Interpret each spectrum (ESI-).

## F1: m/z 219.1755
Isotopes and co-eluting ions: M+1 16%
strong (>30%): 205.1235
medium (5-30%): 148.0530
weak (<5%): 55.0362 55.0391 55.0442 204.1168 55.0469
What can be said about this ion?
Tentative composition C15H23O-. Some main peaks are unassigned, so the spectrum may be mixed. It comes off at 0.7 min. Collision energy 40.

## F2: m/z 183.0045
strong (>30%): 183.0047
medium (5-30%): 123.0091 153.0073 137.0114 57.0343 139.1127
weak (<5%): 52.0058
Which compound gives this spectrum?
Composition C6H3N2O5-; not identified further. The spectrum may be mixed. It comes off at 0.7 min. Collision energy 40.

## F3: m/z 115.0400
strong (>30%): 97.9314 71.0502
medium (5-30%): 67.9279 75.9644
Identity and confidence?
Likely formula C5H8O3 ([M-H]-, ion C5H7O3-). The spectrum may be mixed. It comes off at 0.8 min. Collision energy 40.

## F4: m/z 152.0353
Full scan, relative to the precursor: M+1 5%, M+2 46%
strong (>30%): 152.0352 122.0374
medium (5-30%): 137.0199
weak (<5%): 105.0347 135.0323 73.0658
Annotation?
Likely formula C7H7NO3 ([M-H]-, ion C7H6NO3-). It comes off at 0.8 min. Collision energy 40.

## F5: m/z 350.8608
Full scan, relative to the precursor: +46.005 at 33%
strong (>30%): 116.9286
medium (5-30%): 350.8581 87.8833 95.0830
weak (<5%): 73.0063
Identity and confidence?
Reads as inorganic or metal-containing ion. Estimated probability 0.65. It comes off at 0.8 min. Collision energy 40.

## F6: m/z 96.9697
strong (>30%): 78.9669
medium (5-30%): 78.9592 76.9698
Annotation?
Reads as inorganic or metal-containing ion. Estimated probability 0.80. It comes off at 0.8 min. Collision energy 40.

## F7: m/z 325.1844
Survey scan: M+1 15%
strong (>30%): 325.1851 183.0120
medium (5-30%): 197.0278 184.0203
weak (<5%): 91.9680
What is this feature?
Tentatively 4-dodecan-6-ylbenzenesulfonic acid, CCCCCCC(CCCCC)c1ccc(S(=O)(=O)O)cc1 or a related isomer (C18H30O3S, [M-H]-). Estimated probability 0.52. It comes off at 0.8 min. Collision energy 40.
Chance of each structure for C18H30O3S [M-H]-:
4-dodecan-3-ylbenzenesulfonic acid, CCCCCCCCCC(CC)c1ccc(S(=O)(=O)O)cc1 (0.30)
4-dodecan-2-ylbenzenesulfonic acid, CCCCCCCCCCC(C)c1ccc(S(=O)(=O)O)cc1 (0.09)
4-dodecan-6-ylbenzenesulfonic acid, CCCCCCC(CCCCC)c1ccc(S(=O)(=O)O)cc1 (0.03)
4-(4,6,8-trimethylnonan-3-yl)benzenesulfonic acid, CCC(c1ccc(S(=O)(=O)O)cc1)C(C)CC(C)CC(C)C (0.03)
none of these (0.55)
Fragment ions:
183.0120 = C8H7O3S-
184.0203 = C8H8O3S-•
197.0278 = C9H9O3S-
325.1851 = precursor

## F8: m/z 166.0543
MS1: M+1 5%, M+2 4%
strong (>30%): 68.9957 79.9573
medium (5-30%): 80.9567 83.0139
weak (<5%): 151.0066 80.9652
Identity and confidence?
Tentative composition C5H12NO3S-. A better scan would help confirm this. Some main peaks are unassigned, so the spectrum may be mixed. It comes off at 0.8 min. Collision energy 40.

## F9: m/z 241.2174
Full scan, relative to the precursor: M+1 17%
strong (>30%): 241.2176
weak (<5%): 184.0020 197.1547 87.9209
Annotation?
Tentative composition C15H29O2-. It comes off at 0.8 min. Collision energy 40.

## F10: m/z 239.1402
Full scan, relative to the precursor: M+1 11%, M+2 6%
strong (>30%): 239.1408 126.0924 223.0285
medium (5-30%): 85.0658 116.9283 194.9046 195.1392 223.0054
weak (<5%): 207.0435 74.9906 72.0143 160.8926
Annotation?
Tentative composition C12H19N2O3-. Estimated probability 0.62. It comes off at 0.8 min. Collision energy 40.
Fragment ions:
85.0658 = C5H9O-
126.0924 = C7H12NO-
239.1408 = precursor

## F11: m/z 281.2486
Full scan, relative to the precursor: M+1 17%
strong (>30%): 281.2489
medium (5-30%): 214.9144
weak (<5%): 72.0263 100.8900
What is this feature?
Tentative composition C18H33O2-. It comes off at 0.8 min. Collision energy 40.

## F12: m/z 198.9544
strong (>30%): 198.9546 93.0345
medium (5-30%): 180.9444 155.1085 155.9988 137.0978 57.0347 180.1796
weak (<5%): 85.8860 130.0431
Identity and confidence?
Losses from the precursor: H2O to 180.9444. The spectrum may be mixed. It comes off at 0.8 min. Collision energy 40.

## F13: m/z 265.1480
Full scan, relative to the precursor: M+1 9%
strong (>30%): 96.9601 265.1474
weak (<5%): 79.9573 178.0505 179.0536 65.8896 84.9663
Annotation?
Likely formula C12H26O4S ([M-H]-, ion C12H25O4S-). Class: Organic sulfuric acids and derivatives. Estimated probability 0.85. It comes off at 0.8 min. Collision energy 40.
Chance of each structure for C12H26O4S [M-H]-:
Dodecyl sulfate, CCCCCCCCCCCCOS(=O)(=O)O (0.30)
dodecan-5-yl hydrogen sulfate, CCCCCCCC(CCCC)OS(=O)(=O)O (0.05)
dodecan-6-yl hydrogen sulfate, CCCCCCC(CCCCC)OS(=O)(=O)O (0.04)
7-methylundecyl hydrogen sulfate, CCCCC(C)CCCCCCOS(=O)(=O)O (0.04)
none of these (0.57)
Fragment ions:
96.9601 = HO4S-
265.1474 = precursor

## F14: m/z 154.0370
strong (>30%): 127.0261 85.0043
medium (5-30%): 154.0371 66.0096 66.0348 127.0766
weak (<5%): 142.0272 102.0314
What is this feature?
Losses from the precursor: HCN to 127.0261. The spectrum may be mixed. It comes off at 0.8 min. Collision energy 40.

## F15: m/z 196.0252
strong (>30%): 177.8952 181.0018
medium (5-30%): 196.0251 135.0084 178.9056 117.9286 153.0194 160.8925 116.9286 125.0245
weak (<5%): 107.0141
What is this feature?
Likely formula C8H7NO5 ([M-H]-, ion C8H6NO5-). The spectrum may be mixed. It comes off at 0.8 min. Collision energy 40.

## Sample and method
Instrument: Thermo Q Exactive HF-X Orbitrap
Study design: Mice were infected intraperitoneally with Escherichia coli and serum was collected 48 hours later to study changes in microbial metabolites. Infected mice are compared with uninfected controls by non-targeted metabolomics.
Run type: pooled QC
Method: negative ion data-dependent MS/MS
Sample: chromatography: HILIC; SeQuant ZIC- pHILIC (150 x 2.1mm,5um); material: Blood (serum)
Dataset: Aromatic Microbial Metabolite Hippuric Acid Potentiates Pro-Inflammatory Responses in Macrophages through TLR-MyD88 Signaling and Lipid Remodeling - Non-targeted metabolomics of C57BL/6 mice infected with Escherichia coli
